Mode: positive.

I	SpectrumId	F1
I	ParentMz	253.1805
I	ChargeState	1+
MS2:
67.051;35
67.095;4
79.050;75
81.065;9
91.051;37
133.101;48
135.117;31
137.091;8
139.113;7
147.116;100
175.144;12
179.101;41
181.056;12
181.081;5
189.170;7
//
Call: C15H25O3+; most likely C15H24O3 as [M+H]+. No structure assigned. Much of the strong signal is not assigned to this ion. Retention time: 17.3 min.

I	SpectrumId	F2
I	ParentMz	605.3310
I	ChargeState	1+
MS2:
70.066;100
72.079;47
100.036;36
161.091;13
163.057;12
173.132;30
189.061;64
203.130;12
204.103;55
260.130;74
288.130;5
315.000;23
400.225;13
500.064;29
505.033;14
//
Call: Small ions: 72.079 C4H10N+, 70.066 C4H8N+. Formula: undetermined. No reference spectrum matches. Retention time: 17.4 min.

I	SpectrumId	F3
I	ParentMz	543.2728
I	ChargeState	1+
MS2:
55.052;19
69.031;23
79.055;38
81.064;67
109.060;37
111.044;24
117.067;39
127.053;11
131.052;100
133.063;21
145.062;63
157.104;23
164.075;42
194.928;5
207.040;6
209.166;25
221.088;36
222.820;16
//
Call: Small ions: 79.055 C6H7+, 55.052 C4H7+. Formula: undetermined. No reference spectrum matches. Retention time: 17.4 min.

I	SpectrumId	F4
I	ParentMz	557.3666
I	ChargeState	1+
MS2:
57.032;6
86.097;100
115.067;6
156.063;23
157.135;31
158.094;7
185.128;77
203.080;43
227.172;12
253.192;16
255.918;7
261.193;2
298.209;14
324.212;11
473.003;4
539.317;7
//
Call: Small ions: 157.135 C8H17N2O+, 86.097 C5H12N+, 57.032 C3H5O+. Formula: undetermined. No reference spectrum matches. Retention time: 17.5 min.

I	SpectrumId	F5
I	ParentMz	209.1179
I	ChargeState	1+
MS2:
67.053;64 C5H7+
71.049;44 C4H7O+
79.053;100 C6H7+
81.066;50
83.049;17 C5H7O+
97.040;12
109.064;37 C7H9O+
109.101;16 C8H13+
121.097;33
127.073;42 C7H11O2+ (C5H6O lost)
130.081;34
145.107;17
163.102;34
//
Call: C12H17O3+; most likely C12H16O3 as [M+H]+. No structure assigned. (p = 0.72). Retention time: 17.5 min.
Possible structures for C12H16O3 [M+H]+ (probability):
17% COC(=O)C1OC1(C)C1CC2C=CC1C2
3% C=CC(=O)OC1CCC2CC3OC3C2C1
80% other

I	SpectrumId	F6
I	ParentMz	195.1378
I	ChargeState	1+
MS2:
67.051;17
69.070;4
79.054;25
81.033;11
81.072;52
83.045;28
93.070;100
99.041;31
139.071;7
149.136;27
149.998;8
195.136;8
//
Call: Composition C12H19O2+; not identified further. Retention time: 17.5 min.

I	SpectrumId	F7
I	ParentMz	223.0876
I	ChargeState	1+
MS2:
121.062;11
124.117;8
168.080;62 C12H10N+ (C2HNO lost)
195.090;100 C13H11N2+ (CO lost)
223.085;79 precursor
//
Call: C14H11N2O+; most likely C14H10N2O as [M+H]+. No structure assigned. (p = 0.89). Retention time: 17.6 min.
Possible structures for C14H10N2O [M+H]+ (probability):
15% 3-pyridin-4-yl-8-quinolinol, Oc1cccc2cc(-c3ccncc3)cnc12
4% 3-methylidene-4-pyridin-4-yl-1H-indol-2-one, C=C1C(=O)Nc2cccc(-c3ccncc3)c21
81% other

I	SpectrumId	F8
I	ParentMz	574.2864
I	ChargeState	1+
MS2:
59.050;4
70.066;15 C4H8N+
84.073;15
99.043;16 C5H7O2+
115.038;19 C5H7O3+
123.131;7
143.122;11
149.101;12
149.144;3
159.067;100 C7H11O4+
188.090;9 C8H14NO4+
216.119;49
218.174;3
233.073;5
242.132;11
268.118;13 C13H18NO5+
360.160;7
360.212;3
//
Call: Tentative composition C27H44NO12+. This scan alone may not settle the call. (p = 0.76). Retention time: 17.6 min.

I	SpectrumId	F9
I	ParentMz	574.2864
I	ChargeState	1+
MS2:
67.054;25 C5H7+
81.068;12 C6H9+
84.075;4
99.041;5
115.038;11 C5H7O3+
123.117;25 C9H15+
144.064;2
145.051;8
159.065;100 C7H11O4+
159.992;3
205.194;7 C15H25+
216.125;69 C10H18NO4+
271.068;14
332.954;6
360.168;7 C16H26NO8+
400.005;2
//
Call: Tentative composition C27H44NO12+. This scan alone may not settle the call. (p = 0.76). Retention time: 17.6 min.

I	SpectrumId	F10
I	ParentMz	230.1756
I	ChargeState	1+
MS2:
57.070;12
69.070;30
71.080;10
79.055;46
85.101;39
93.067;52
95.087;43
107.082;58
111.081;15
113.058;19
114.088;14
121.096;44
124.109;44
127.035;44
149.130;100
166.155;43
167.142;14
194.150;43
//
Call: Composition C12H24NO3+; not identified further. Much of the strong signal is not assigned to this ion. Retention time: 17.6 min.

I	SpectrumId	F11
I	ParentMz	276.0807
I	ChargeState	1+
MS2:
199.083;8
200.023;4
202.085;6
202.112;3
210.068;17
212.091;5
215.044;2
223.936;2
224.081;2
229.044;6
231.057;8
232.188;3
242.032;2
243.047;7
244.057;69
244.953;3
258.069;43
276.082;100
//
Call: Tentative composition C13H14N3O2S+. This scan alone may not settle the call. Retention time: 17.8 min.

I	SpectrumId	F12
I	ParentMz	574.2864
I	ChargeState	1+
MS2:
69.070;3
84.082;15 C5H10N+
99.042;22 C5H7O2+
102.088;3
115.036;11
123.117;20 C9H15+
145.049;8 C6H9O4+
159.068;100
176.085;7
201.135;8
216.125;55 C10H18NO4+
229.147;6
242.140;14 C12H20NO4+
360.164;24 C16H26NO8+
//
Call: Tentative composition C27H44NO12+. (p = 0.78). Retention time: 17.8 min.

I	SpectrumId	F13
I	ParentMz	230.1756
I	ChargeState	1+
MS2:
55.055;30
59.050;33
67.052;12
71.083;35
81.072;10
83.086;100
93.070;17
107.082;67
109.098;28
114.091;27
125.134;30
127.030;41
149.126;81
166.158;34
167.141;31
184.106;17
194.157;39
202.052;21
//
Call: Tentative composition C12H24NO3+. Retention time: 17.8 min.

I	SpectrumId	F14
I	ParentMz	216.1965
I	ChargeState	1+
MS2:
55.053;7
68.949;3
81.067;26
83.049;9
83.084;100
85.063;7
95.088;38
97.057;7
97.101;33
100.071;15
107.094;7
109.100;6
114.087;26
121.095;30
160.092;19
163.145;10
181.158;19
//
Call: Composition C12H26NO2+; not identified further. Much of the strong signal is not assigned to this ion. Retention time: 17.9 min.

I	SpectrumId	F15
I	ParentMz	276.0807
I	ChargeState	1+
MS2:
169.061;12
198.061;14
210.064;13 C12H8N3O+ (CH6OS lost)
212.084;3
215.022;12
216.030;10
218.142;7
226.039;10
229.012;6
231.055;36
232.016;2
242.042;14
243.043;21
244.056;100 C12H10N3OS+ (CH4O lost)
244.182;2
258.072;14 C13H12N3OS+ (H2O lost)
267.978;10
276.077;96 precursor
//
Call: [M+H]+ of C13H13N3O2S; best candidate, uncertain: Collismycin A, COc1cc(-c2ccccn2)nc(C=NO)c1SC. This scan alone may not settle the call. (p = 0.63). Retention time: 17.9 min.
Possible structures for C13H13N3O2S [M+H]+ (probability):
63% Collismycin A, COc1cc(-c2ccccn2)nc(C=NO)c1SC
37% other

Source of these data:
Organism: Nocardia sp.
Acquired on: 6530A Q-TOF LC/MS
Latitude and longitude as deposited: 26.59 N, 102.03 W
Strain: CC227C
Project: Mexican Actinobacterial Isolates
Accession: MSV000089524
